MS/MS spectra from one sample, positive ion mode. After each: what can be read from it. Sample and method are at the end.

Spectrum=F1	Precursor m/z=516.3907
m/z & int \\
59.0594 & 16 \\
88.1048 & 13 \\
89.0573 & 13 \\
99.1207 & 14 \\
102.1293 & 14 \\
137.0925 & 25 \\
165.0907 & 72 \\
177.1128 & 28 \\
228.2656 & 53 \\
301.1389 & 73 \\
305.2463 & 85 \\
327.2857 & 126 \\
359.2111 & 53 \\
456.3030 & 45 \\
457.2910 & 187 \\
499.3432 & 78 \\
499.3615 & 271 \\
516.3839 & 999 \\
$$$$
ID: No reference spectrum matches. No formula scored well. Mass differences fit NH3 to 499.3615. Fragments with one fitting formula: 59.0594 C2H7N2+. Eluted at 106 s.

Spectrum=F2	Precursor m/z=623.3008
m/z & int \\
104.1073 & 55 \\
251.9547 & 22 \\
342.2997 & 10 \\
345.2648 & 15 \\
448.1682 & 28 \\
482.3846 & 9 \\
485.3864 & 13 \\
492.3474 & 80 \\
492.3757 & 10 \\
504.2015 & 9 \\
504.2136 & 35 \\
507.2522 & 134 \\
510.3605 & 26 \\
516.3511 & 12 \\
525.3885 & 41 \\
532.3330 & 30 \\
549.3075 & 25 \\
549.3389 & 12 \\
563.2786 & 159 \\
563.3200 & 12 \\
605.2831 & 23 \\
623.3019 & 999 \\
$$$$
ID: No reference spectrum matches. No formula scored well. Mass differences fit C2H4O2 to 563.2786. Fragments with one fitting formula: 104.1073 C5H14NO+. Eluted at 122 s.

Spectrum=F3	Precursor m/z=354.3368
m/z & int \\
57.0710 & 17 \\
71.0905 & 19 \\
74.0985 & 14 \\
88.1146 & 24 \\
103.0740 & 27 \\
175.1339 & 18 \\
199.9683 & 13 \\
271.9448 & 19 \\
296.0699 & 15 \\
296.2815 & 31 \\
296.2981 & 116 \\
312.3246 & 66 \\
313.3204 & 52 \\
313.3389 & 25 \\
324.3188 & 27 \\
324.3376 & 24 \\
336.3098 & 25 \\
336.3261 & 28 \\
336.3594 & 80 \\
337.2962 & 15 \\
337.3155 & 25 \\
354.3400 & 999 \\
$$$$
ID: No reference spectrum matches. No formula scored well. Mass differences fit H2O to 336.3261, C2H2O to 312.3246. Fragments with one fitting formula: 57.0710 C4H9+. Eluted at 253 s.

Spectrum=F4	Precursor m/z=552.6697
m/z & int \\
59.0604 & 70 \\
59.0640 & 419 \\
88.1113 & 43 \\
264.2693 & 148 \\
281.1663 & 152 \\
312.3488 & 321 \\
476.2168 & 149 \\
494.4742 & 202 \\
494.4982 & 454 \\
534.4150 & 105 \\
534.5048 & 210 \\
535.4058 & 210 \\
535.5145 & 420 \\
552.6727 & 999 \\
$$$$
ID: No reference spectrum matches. No formula scored well. Fragments with one fitting formula: 88.1113 C5H14N+, 59.0604 C2H7N2+. Eluted at 327 s.

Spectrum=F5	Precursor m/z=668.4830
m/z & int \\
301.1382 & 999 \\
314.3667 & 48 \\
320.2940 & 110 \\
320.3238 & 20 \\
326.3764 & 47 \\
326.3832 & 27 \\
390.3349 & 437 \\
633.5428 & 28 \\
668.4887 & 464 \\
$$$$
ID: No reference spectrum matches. Tentative formulas, best first: C36H66N3O8+, score 0.11. Eluted at 332 s.

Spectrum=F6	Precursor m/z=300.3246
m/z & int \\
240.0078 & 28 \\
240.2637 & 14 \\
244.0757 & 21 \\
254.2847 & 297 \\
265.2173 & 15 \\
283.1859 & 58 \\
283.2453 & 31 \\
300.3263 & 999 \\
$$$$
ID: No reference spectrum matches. Tentative formulas, best first: C19H42NO+, score 0.39. Eluted at 374 s.

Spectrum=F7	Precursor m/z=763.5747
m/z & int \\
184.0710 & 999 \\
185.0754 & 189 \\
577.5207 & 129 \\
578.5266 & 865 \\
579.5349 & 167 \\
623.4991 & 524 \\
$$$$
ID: Tentative composition C42H81N2NaO6P+. This ion alone may not settle the call. Eluted at 375 s.

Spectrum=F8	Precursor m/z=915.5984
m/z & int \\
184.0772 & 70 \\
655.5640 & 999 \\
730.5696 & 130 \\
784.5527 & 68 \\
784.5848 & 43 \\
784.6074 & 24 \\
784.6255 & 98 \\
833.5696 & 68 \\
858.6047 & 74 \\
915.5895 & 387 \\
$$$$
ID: C49H88O13P+; most likely C49H87O13P as [M+H]+. No structure assigned. Eluted at 381 s.
Assigned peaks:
  655.5640 C43H75O4+
  915.5895 C49H88O13P+ (precursor)

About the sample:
Organism or sample type: Mus musculus
Material: dorsal root ganglia
Treatment: high-fat diet
Strain: C57BL/6
Time: 16 weeks of age
Title: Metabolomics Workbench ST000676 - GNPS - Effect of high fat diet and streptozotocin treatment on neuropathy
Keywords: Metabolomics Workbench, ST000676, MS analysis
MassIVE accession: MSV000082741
